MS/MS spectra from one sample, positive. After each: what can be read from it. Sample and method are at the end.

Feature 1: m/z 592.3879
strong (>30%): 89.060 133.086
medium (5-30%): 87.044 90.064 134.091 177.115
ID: C26H58NO13+; most likely C26H54O13 as [M+NH4]+. No structure assigned. Class: Organooxygen compounds. RT = 2.6 min.
Possible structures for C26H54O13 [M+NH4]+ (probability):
CCOCCOCCOCCOCCOCCOCCOCCOCCOCCOCCOCCOCCO, p=0.43
OCCOCCOCCOCCOCCOCCCCOCCOCCOCCOCCOCCOCCO, p=0.05
something else, p=0.52
Fragment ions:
89.060 C4H9O2+
87.044 C4H7O2+

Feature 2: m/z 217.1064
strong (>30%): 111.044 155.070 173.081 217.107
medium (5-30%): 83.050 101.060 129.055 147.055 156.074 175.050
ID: Tentative composition C6H13N6O3+. May be an in-source fragment. RT = 2.8 min

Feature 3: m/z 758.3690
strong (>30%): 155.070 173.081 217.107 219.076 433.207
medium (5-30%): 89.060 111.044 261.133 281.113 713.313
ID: Losses from the precursor: C2H7N to 713.313. By mass alone: 89.060 C4H9O2+. No confident formula. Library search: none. RT = 4.6 min

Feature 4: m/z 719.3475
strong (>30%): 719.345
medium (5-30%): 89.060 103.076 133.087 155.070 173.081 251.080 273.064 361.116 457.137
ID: C32H56NaO16+; most likely C32H56O16 as [M+Na]+. No structure assigned. This ion alone may not settle the call. RT = 4.4 min.
Fragment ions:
719.345 precursor
361.116 C15H21O10+
103.076 C5H11O2+
89.060 C4H9O2+

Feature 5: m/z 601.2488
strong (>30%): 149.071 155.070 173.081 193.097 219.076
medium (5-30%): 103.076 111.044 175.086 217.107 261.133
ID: Tentative composition C26H42NaO14+. This ion alone may not settle the call. RT = 4.3 min

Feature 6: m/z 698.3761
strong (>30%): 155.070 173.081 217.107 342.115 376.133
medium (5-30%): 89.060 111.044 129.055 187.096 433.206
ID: By mass alone: 89.060 C4H9O2+. Possible markers: 89.060 (polyethylene glycol unit). Candidate ion formulas, none certain: C35H56NO13+ (93% of fragment height). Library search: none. RT = 4.8 min

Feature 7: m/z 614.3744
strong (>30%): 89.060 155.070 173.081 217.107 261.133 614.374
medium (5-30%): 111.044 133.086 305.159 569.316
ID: Losses from the precursor: C2H7N to 569.316. By mass alone: 89.060 C4H9O2+. Possible markers: 89.060 (polyethylene glycol unit). No confident formula. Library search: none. RT = 3.6 min

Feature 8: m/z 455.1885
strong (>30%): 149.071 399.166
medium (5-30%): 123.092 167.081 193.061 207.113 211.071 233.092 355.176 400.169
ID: Tentative composition C20H32NaO10+. This ion alone may not settle the call. Much of the strong signal is not assigned to this ion. RT = 4.2 min

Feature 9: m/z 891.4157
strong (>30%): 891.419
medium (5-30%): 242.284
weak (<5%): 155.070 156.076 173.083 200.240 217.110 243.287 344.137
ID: Tentative composition C40H68NaO20+. This ion alone may not settle the call. RT = 5.0 min

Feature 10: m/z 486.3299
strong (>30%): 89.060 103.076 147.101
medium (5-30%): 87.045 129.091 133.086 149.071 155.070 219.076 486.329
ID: Tentatively C=CCOCCOCCOCCOCCOCCOCCOCCOCCOCCOC (C22H44O10, [M+NH4]+). Class: Organooxygen compounds. A better scan would help confirm this. RT = 4.7 min.
Possible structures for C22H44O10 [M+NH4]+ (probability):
C=CCOCCOCCOCCOCCOCCOCCOCCOCCOCCOC, p=0.55
something else, p=0.45
Fragment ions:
486.329 precursor
147.101 C7H15O3+
129.091 C7H13O2+
103.076 C5H11O2+
89.060 C4H9O2+
87.045 C4H7O2+

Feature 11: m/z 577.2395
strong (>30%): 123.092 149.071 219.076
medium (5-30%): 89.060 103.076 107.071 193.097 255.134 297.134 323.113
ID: By mass alone: 123.092 C7H11N2+, 107.071 C4H11O3+, 89.060 C4H9O2+. Possible markers: 89.060 (polyethylene glycol unit). No confident formula. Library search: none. RT = 4.6 min

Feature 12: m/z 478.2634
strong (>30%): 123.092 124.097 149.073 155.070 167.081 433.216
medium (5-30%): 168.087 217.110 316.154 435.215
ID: Tentative composition C22H40NO10+. This ion alone may not settle the call. Much of the strong signal is not assigned to this ion. RT = 3.2 min

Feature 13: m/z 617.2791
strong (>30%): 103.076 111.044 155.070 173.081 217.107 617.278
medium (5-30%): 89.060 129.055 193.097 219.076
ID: C27H46NaO14+; most likely C27H46O14 as [M+Na]+. No structure assigned. This ion alone may not settle the call. RT = 4.5 min.
Fragment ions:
617.278 precursor
129.055 C6H9O3+
111.044 C6H7O2+
103.076 C5H11O2+
89.060 C4H9O2+

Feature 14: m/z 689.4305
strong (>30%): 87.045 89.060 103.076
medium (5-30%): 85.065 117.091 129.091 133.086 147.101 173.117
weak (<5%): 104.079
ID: Tentative composition C32H65O15+. RT = 3.8 min.
Fragment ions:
173.117 C9H17O3+
147.101 C7H15O3+
129.091 C7H13O2+
117.091 C6H13O2+
103.076 C5H11O2+
89.060 C4H9O2+
87.045 C4H7O2+
85.065 C5H9O+

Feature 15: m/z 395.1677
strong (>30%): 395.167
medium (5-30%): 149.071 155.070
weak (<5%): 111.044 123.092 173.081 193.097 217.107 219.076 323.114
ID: The ion is C18H28NaO8+. This ion alone may not settle the call. RT = 4.7 min

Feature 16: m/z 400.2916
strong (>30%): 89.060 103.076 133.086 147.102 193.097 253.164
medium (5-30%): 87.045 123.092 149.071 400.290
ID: By mass alone: 123.092 C7H11N2+, 89.060 C4H9O2+, 87.045 C4H7O2+. Possible markers: 89.060 (polyethylene glycol unit). Candidate ion formulas, none certain: C19H38N5O4+ (83% of fragment height). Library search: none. RT = 2.6 min

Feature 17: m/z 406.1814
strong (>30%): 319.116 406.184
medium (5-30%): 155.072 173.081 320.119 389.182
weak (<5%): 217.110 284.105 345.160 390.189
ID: Tentative composition C19H29NNaO7+. This ion alone may not settle the call. RT = 2.6 min

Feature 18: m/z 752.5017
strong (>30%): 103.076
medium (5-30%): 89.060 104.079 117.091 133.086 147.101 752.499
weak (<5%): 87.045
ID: C34H74NO16+; most likely C34H70O16 as [M+NH4]+. No structure assigned. Class: Organooxygen compounds. RT = 3.4 min.
Possible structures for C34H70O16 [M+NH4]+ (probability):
CCCOCCOCCOCCOCCOCCOCCOCCOCCOCCOCCOCCOCCOCCOCCOCCOC, p=0.13
COCCOCCOCCOCCOCCOCCOCCOCCOCCOCCOCCOCCOCCOCCOCCOC(C)C (in silico), p=0.05
something else, p=0.82
Fragment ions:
752.499 precursor
147.101 C7H15O3+
117.091 C6H13O2+
103.076 C5H11O2+
89.060 C4H9O2+

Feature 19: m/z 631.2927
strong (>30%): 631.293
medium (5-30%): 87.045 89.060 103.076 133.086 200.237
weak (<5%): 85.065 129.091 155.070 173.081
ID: Tentative composition C28H48NaO14+. This ion alone may not settle the call. RT = 4.3 min.
Fragment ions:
631.293 precursor
129.091 C7H13O2+
103.076 C5H11O2+
89.060 C4H9O2+
87.045 C4H7O2+
85.065 C5H9O+

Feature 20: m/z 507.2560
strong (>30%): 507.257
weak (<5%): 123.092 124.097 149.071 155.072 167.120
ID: The ion is C22H44KO10+. This ion alone may not settle the call. RT = 3.5 min

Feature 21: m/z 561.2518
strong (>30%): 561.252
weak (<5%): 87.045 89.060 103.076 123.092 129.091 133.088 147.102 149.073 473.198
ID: C24H42NaO13+; most likely C24H42O13 as [M+Na]+. No structure assigned. This ion alone may not settle the call. RT = 3.5 min.
Fragment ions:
561.252 precursor
473.198 C20H34NaO11+
147.102 C7H15O3+
129.091 C7H13O2+
103.076 C5H11O2+
89.060 C4H9O2+
87.045 C4H7O2+

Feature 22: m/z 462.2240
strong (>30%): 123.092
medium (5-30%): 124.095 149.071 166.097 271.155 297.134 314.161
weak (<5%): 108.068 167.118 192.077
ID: By mass alone: 123.092 C7H11N2+. Candidate ion formulas, none certain: C23H32N3O7+ (91% of fragment height). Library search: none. RT = 3.1 min

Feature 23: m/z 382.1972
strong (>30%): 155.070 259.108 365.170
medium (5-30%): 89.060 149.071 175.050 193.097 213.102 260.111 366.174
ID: Tentative composition C18H28N3O6+. RT = 3.0 min.
Fragment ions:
365.170 C18H25N2O6+
193.097 C10H13N2O2+
175.050 C9H7N2O2+
149.071 C8H9N2O+
89.060 C4H9O2+

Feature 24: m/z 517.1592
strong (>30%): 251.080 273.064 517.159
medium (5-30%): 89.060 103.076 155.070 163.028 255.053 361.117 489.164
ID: Losses from the precursor: CO to 489.164. By mass alone: 89.060 C4H9O2+. Candidate ion formulas, none certain: C28H25N2O8+ (96% of fragment height). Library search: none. RT = 4.1 min

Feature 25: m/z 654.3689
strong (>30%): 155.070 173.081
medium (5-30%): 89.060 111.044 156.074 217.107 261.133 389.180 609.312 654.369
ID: Losses from the precursor: C2H7N to 609.312. By mass alone: 89.060 C4H9O2+. Possible markers: 89.060 (polyethylene glycol unit). No confident formula. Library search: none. RT = 4.2 min

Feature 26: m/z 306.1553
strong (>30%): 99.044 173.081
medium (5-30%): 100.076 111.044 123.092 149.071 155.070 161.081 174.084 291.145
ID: Tentative composition C13H24NO7+. This ion alone may not settle the call. RT = 3.2 min.
Fragment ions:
161.081 C7H13O4+
111.044 C6H7O2+
99.044 C5H7O2+

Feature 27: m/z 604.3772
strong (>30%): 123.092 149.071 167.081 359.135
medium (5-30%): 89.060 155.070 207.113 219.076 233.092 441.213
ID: By mass alone: 123.092 C7H11N2+, 89.060 C4H9O2+. No confident formula. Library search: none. RT = 4.7 min

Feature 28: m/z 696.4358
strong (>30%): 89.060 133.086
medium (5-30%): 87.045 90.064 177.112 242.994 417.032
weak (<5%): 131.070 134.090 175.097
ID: Likely HO-PEG15-OH, OCCOCCOCCOCCOCCOCCOCCOCCOCCOCCOCCOCCOCCOCCOCCO (C30H62O16, [M+NH4]+). Class: Organooxygen compounds. RT = 2.8 min.
Possible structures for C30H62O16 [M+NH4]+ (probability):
HO-PEG15-OH, OCCOCCOCCOCCOCCOCCOCCOCCOCCOCCOCCOCCOCCOCCOCCO, p=0.88
something else, p=0.12
Fragment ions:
177.112 C8H17O4+ (*CCOCCOCCOCCO)
131.070 C6H11O3+
89.060 C4H9O2+ (*CCOCCO)
87.045 C4H7O2+

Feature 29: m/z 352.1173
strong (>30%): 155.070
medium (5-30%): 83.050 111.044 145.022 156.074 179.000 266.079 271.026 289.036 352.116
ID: Tentative composition C18H19NNaO5+. RT = 4.9 min.
Fragment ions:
352.116 precursor
266.079 C14H13NNaO3+
111.044 C6H7O2+
83.050 C5H7O+

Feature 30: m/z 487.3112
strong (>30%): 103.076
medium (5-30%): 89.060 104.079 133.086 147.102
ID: Tentatively COCCOCCOCCOCCOCCOCCOCCOCCOCCOCCOC (C22H46O11, [M+H]+). Class: Organooxygen compounds. RT = 3.0 min.
Possible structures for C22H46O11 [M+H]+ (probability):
COCCOCCOCCOCCOCCOCCOCCOCCOCCOCCOC, p=0.60
COCCOCCOCCOCCOCC(CO)COCCOCCOCCOCCOC, p=0.03
something else, p=0.37
Fragment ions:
147.102 C7H15O3+
103.076 C5H11O2+
89.060 C4H9O2+

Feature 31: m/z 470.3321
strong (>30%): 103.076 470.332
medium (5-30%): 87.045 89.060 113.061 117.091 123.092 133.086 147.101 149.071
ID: Tentative composition C22H48NO9+. This ion alone may not settle the call. RT = 3.8 min.
Fragment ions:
470.332 precursor
147.101 C7H15O3+
117.091 C6H13O2+
113.061 C6H9O2+
103.076 C5H11O2+
89.060 C4H9O2+
87.045 C4H7O2+

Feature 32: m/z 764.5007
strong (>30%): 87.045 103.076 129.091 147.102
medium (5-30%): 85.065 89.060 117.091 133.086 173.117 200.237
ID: C35H74NO16+; most likely C35H70O16 as [M+NH4]+. No structure assigned. RT = 4.2 min.
Fragment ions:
200.237 C13H30N+
173.117 C9H17O3+
147.102 C7H15O3+
129.091 C7H13O2+
117.091 C6H13O2+
103.076 C5H11O2+
89.060 C4H9O2+
87.045 C4H7O2+
85.065 C5H9O+

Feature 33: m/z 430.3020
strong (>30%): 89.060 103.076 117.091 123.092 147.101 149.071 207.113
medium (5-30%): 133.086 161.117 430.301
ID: C19H44NO9+; most likely C19H40O9 as [M+NH4]+. No structure assigned. RT = 3.1 min.
Fragment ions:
430.301 precursor
161.117 C8H17O3+
147.101 C7H15O3+
117.091 C6H13O2+
103.076 C5H11O2+
89.060 C4H9O2+

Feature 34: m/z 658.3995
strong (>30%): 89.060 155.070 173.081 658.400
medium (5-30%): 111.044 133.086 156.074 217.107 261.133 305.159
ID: Tentative composition C30H60NO14+. RT = 3.7 min.
Fragment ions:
658.400 precursor
305.159 C14H25O7+
261.133 C12H21O6+
217.107 C10H17O5+
111.044 C6H7O2+
89.060 C4H9O2+

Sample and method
Sample origin: Homo sapiens
Acquired on: Q Exactive
Preparation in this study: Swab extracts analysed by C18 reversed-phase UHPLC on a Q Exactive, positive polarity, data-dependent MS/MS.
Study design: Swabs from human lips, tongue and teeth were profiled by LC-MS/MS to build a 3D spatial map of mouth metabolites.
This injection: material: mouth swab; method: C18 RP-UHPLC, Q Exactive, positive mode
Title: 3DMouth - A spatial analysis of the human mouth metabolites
